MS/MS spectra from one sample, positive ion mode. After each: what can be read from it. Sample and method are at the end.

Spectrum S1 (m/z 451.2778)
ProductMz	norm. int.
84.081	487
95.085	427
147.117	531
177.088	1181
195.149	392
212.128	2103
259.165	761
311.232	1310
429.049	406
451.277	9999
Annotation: Low-mass fragments fit 147.117 C11H15+, 95.085 C7H11+, 84.081 C5H10N+. Possible markers: 84.081 (lysine or pipecolate immonium). Formula: undetermined. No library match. Elutes at 510 s.

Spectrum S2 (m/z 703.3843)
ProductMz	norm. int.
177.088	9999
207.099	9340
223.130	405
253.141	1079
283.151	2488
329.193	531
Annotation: Formula candidates: C33H60NaO14+ (100% of fragment height). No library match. Elutes at 445 s.

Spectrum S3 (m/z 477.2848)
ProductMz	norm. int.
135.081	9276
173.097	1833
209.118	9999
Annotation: [M+H]+ of C27H40O7, probably CCCCOCCOCC(O)COc1ccc(C(C)(C)c2ccc(OCC(O)CO)cc2)cc1. Class: Benzene and substituted derivatives. Elutes at 479 s.
Candidates for C27H40O7 [M+H]+, with the chance of each: CCCCOCCOCC(O)COc1ccc(C(C)(C)c2ccc(OCC(O)CO)cc2)cc1, p=73% | not listed, p=27%
Annotated peaks: 135.081 = C9H11O+ | 173.097 = C12H13O+ | 209.118 = C12H17O3+ from *C(C)(C)c1ccc(OCC(O)CO)cc1

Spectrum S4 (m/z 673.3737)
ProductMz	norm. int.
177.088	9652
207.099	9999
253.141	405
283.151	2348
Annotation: Formula candidates: C32H58NaO13+ (100% of fragment height). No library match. Elutes at 431 s.

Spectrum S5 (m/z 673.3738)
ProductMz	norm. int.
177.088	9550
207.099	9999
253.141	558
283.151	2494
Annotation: Formula candidates: C32H58NaO13+ (100% of fragment height). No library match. Elutes at 484 s.

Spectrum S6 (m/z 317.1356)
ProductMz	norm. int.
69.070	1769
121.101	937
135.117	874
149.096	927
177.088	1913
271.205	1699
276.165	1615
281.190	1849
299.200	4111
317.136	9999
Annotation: Ion C16H22NaO5+, likely [M+Na]+ of C16H22O5; structure open. Elutes at 447 s.
Annotated peaks: 69.070 = C5H9+ | 121.101 = C9H13+ | 135.117 = C10H15+ | 149.096 = C10H13O+ | 317.136 = C16H22NaO5+ precursor

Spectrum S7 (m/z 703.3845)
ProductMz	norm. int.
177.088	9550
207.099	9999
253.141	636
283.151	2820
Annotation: Formula candidates: C33H60NaO14+ (100% of fragment height). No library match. Elutes at 488 s.

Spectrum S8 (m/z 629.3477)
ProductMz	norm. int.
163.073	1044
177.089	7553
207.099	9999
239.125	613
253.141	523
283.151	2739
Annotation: Formula candidates: C30H54NaO12+ (100% of fragment height). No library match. Elutes at 448 s.

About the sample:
Source: Methanobacterium
MS platform: Q-Exactive
Method: Q-Exactive, MS2 high resolution
Treatment: 15N labelling
Genotype: wild type
Project: Methanobacter - Natural Product screen
Keywords: Natural Products, Screening, Methane Bacteria, Metabolomics
MassIVE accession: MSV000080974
